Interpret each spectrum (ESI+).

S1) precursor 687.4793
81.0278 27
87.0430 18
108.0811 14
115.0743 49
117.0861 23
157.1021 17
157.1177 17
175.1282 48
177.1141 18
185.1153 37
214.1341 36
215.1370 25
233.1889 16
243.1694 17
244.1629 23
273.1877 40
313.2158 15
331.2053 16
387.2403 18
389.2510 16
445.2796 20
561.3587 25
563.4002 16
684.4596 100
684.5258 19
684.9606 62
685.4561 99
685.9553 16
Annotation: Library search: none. No formula scored well. Fragments with one fitting formula: 108.0811 C7H10N+, 87.0430 C4H7O2+. Elutes at 350 s.

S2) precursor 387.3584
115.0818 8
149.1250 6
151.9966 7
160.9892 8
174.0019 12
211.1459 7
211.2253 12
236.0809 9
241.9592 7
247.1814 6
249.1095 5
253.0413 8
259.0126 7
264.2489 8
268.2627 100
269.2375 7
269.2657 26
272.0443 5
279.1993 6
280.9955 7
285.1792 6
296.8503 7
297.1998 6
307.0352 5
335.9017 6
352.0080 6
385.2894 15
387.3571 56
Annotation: [M]+ of C22H47N2O3; probably CCCCCCCCCCCCCC(=O)NCCC[N+](C)(C)CC(O)CO or a near isomer. Class: Fatty Acyls. This scan alone may not settle the call. Confidence 0.74. Elutes at 241 s.
Structure candidates for C22H47N2O3 [M]+, most likely first: CCCCCCCCCCCCCC(=O)NCCC[N+](C)(C)CC(O)CO 0.74; other 0.26
Peak assignments: 268.2627: C17H34NO+; 387.3571: precursor

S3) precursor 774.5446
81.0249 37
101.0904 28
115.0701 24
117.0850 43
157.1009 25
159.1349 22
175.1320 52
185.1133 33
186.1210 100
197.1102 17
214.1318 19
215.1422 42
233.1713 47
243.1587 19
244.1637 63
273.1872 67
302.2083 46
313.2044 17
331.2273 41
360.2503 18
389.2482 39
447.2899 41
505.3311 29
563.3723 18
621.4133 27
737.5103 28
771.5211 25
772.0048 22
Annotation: Best ion formula, uncertain: C45H77NO7P+. Another ion of the same compound would help confirm this. Confidence 0.65. Elutes at 371 s.
Peak assignments: 157.1009: C12H13+; 175.1320: C9H19O3+; 215.1422: C15H19O+; 233.1713: C12H25O4+; 243.1587: C13H23O4+; 302.2083: C19H28NO2+; 331.2273: C21H31O3+; 360.2503: C22H34NO3+; 505.3311: C26H50O7P+

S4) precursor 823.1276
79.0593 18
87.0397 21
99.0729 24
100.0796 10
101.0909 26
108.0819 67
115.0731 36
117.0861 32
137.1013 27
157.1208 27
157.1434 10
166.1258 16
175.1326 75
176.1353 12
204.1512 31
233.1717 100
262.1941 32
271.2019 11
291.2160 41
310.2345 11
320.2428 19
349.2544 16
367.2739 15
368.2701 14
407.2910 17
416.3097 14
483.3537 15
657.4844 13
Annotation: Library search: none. No formula scored well. Fragments with one fitting formula: 108.0819 C7H10N+. Elutes at 395 s.

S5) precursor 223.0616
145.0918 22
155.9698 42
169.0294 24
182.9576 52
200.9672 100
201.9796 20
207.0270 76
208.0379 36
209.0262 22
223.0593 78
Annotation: Reads as iron adduct ion (FeC8H18NONa+). Confidence 0.67. Elutes at 344 s.

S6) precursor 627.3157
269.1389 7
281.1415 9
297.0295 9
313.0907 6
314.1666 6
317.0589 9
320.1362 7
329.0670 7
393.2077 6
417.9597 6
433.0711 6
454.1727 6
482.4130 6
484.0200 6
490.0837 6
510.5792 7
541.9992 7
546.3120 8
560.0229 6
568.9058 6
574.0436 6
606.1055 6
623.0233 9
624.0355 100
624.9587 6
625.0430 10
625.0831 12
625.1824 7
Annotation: Best ion formula, uncertain: C31H43N6O8+. This spectrum alone may not be enough to confirm it. Some main peaks are unassigned, so the spectrum may be mixed. Elutes at 160 s.

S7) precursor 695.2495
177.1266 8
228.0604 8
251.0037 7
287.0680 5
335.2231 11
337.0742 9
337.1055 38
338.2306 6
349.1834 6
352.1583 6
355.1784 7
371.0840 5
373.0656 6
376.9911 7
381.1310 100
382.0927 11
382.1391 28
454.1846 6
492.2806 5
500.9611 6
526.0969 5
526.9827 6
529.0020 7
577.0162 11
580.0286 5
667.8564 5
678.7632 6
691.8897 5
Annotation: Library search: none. Tentative formulas, best first: C28H43N2O18+ 0.09. Elutes at 243 s.

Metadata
Species: Homo sapiens
Mass spectrometer: maXis
Study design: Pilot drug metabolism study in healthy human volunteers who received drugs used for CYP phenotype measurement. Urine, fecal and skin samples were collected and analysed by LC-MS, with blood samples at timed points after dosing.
Clinical group: healthy
Material: feces
Study: DrugMetabolism
Tags: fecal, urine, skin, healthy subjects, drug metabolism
